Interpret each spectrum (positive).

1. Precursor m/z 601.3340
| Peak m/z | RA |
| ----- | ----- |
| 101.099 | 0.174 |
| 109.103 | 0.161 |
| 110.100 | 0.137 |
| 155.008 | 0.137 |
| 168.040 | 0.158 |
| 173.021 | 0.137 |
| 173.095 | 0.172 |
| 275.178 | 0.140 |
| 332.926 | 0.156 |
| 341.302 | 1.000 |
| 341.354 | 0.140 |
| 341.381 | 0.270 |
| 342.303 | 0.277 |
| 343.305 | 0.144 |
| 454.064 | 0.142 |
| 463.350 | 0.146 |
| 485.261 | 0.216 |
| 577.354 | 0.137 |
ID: Tentatively the lipid LPI 18:0 (C27H53O12P, [M+H]+). Eluted at 7.0 min.

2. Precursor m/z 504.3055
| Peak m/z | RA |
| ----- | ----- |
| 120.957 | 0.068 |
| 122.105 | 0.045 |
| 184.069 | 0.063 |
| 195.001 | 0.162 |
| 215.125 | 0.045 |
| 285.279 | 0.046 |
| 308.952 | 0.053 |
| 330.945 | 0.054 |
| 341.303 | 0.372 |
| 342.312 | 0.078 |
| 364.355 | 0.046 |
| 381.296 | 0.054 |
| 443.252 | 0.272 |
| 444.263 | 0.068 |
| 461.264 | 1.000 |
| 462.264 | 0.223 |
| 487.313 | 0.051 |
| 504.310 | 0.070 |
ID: Tentatively the lipid LPE 18:0 (C23H48NO7P, [M+Na]+). Estimated probability 0.61. Eluted at 7.4 min.
Fragment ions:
195.001 C3H9NaO6P+
285.279 C18H37O2+
341.303 C21H41O3+
364.355 C22H47NNaO+
381.296 C21H42NaO4+
443.252 C21H41NaO6P+ loss of C2H7NO
461.264 C21H43NaO7P+ loss of C2H5N

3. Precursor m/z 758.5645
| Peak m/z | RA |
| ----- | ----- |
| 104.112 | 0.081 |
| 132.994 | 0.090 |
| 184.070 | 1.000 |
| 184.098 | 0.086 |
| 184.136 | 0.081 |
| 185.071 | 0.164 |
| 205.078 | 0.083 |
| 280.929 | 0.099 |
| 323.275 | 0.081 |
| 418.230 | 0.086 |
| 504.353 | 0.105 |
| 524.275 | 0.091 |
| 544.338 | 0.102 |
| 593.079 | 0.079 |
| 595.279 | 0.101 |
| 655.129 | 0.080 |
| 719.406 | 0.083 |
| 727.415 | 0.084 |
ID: Ion formula probably C42H81NO8P+. Eluted at 6.9 min.

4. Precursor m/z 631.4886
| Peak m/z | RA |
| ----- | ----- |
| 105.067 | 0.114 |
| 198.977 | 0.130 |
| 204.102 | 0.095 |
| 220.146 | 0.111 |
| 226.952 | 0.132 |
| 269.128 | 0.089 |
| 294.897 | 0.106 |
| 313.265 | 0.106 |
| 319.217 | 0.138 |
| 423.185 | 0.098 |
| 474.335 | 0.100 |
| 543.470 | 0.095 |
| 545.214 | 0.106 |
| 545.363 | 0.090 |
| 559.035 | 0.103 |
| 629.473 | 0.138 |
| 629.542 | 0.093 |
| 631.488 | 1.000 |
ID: Ion formula probably C39H67O6+. A better scan would help confirm this. Eluted at 11.8 min.

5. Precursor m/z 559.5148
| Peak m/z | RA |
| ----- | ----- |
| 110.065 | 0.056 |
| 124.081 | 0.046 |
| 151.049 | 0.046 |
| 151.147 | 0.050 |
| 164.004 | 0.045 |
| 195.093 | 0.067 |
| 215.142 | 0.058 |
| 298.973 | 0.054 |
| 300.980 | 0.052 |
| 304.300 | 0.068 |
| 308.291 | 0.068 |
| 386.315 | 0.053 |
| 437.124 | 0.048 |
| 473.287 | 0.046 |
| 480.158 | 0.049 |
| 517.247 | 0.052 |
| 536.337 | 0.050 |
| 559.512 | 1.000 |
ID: Ion formula probably C34H68N2NaO2+. Another ion of the same compound would help confirm this. Eluted at 10.7 min.

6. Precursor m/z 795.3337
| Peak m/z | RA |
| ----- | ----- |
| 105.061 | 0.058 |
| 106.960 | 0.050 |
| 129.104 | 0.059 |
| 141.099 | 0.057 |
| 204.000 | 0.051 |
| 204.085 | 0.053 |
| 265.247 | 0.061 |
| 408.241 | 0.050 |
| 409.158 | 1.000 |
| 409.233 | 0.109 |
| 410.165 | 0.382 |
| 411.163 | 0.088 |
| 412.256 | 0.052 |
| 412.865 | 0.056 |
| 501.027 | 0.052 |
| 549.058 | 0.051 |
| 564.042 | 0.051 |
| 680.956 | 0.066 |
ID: Ion formula probably C44H52NaO12+. Another ion of the same compound would help confirm this. Estimated probability 0.71. Eluted at 5.7 min.
Fragment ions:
265.247 C16H34NaO+

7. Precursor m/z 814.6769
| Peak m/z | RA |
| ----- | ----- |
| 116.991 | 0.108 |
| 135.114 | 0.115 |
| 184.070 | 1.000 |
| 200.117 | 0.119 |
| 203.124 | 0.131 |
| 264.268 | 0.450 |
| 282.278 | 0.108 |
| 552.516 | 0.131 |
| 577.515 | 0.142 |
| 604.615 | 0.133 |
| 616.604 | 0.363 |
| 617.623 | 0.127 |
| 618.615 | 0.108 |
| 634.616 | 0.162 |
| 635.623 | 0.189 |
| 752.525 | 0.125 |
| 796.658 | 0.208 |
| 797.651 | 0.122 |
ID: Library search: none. Formula: undetermined. Losses from the precursor: NH3 to 797.651, C6H12O6 to 634.616. Eluted at 10.6 min.

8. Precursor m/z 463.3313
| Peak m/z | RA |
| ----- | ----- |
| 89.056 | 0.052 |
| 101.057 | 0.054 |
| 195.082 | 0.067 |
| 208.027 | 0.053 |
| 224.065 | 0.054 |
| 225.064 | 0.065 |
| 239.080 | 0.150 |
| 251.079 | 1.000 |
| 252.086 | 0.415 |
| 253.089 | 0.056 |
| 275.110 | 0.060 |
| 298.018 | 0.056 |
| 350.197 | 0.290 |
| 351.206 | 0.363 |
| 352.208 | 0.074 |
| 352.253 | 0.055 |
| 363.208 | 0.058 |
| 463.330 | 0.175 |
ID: [M+H]+ of C30H42N2O2; a weak lead is 1,4-bis(octylamino)anthracene-9,10-dione, CCCCCCCCNc1ccc(NCCCCCCCC)c2c1C(=O)c1ccccc1C2=O or something close to it. Estimated probability 0.52. Eluted at 11.3 min.
Ranked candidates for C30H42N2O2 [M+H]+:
1,4-bis(2-ethylhexylamino)anthracene-9,10-dione, CCCCC(CC)CNc1ccc(NCC(CC)CCCC)c2c1C(=O)c1ccccc1C2=O 30%
1,4-bis(octylamino)anthracene-9,10-dione, CCCCCCCCNc1ccc(NCCCCCCCC)c2c1C(=O)c1ccccc1C2=O 15%
something else 55%
Fragment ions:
225.064 C13H9N2O2+
239.080 C14H11N2O2+
251.079 C15H11N2O2+
351.206 C22H27N2O2+
363.208 C23H27N2O2+
463.330 C30H43N2O2+ (precursor)

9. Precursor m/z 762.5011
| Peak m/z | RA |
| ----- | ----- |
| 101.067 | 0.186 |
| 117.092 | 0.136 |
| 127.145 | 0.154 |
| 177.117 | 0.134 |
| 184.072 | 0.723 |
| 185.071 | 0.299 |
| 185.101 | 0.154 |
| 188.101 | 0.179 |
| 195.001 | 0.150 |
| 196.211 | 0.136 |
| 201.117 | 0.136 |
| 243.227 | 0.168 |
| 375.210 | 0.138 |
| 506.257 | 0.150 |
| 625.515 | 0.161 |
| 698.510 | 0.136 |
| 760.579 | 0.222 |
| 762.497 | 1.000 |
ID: Ion formula probably C41H74NNaO8P+. Another ion of the same compound would help confirm this. Estimated probability 0.71. Eluted at 11.0 min.
Fragment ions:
117.092 C6H13O2+
195.001 C3H9NaO6P+
625.515 C39H70NaO4+
762.497 C41H74NNaO8P+ (precursor)

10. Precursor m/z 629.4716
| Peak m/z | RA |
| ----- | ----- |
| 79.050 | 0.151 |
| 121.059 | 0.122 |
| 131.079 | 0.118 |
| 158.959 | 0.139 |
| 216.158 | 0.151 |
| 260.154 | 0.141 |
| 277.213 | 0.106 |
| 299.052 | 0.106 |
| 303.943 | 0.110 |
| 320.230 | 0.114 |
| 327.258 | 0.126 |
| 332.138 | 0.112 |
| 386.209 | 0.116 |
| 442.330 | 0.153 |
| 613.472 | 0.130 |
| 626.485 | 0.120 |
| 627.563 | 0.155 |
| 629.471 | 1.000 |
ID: Ion formula probably C37H66NaO6+. Another ion of the same compound would help confirm this. Eluted at 11.2 min.

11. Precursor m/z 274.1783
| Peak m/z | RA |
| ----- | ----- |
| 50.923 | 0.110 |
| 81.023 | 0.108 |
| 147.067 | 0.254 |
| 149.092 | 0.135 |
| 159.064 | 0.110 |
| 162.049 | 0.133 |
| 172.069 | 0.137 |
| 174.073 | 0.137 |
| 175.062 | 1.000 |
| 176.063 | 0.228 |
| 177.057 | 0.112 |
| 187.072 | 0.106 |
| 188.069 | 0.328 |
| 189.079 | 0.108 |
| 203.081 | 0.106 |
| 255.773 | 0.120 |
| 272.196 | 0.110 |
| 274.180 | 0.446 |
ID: Ion formula probably C17H24NO2+. Eluted at 8.0 min.

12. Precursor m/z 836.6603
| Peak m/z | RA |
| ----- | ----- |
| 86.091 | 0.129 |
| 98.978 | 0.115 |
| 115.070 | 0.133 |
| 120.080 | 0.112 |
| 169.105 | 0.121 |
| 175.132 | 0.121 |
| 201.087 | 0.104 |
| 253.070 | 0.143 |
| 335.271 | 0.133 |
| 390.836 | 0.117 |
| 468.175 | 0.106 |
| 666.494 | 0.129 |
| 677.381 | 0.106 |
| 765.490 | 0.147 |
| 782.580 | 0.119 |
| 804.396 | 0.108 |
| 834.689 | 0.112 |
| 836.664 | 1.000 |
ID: Ion formula C47H91NNaO9+; adduct and structure open. Another ion of the same compound would help confirm this. Eluted at 10.8 min.

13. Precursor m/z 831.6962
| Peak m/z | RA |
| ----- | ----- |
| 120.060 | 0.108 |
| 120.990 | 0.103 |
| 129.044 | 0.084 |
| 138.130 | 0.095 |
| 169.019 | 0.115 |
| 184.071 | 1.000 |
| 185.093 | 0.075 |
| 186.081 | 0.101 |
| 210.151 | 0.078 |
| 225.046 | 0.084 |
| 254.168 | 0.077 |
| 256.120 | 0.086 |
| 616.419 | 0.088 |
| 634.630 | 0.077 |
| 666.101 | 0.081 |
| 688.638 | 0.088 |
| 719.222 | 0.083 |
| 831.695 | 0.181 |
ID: Ion formula probably C47H96N2O7P+. Eluted at 6.6 min.
Fragment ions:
129.044 C8H5N2+
634.630 C45H80N+
831.695 C47H96N2O7P+ (precursor)

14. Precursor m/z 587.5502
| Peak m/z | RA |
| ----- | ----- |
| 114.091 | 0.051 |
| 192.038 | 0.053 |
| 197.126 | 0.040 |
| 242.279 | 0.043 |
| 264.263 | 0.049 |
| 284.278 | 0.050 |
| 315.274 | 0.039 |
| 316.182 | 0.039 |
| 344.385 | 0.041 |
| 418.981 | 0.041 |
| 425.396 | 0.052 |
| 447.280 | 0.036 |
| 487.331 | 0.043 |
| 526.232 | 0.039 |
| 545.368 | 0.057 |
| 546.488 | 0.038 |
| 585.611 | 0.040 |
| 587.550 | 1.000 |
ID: Ion formula probably C36H72N2NaO2+. Another ion of the same compound would help confirm this. Eluted at 10.9 min.

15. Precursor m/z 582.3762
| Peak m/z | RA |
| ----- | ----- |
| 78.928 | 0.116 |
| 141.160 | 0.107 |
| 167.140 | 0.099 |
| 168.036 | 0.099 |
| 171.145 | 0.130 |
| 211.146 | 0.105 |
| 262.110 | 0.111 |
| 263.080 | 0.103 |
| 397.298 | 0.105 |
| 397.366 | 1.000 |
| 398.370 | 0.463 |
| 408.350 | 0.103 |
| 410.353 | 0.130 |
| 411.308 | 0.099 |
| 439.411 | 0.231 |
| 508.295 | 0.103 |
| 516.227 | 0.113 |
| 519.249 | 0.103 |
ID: Ion formula probably C28H57NO9P+. Likely class: Glycerophospholipids. Estimated probability 0.75. Eluted at 8.6 min.
Fragment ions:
263.080 C14H16O3P+
397.366 C25H49O3+
411.308 C24H43O5+

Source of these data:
Organism listed for the study: Homo sapiens
Instrument: maXis
Preparation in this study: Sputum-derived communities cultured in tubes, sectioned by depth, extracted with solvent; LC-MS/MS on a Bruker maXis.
Sample metadata: treatment: untreated; material: sputum culture section
Dataset: 3D WinCF Tubes
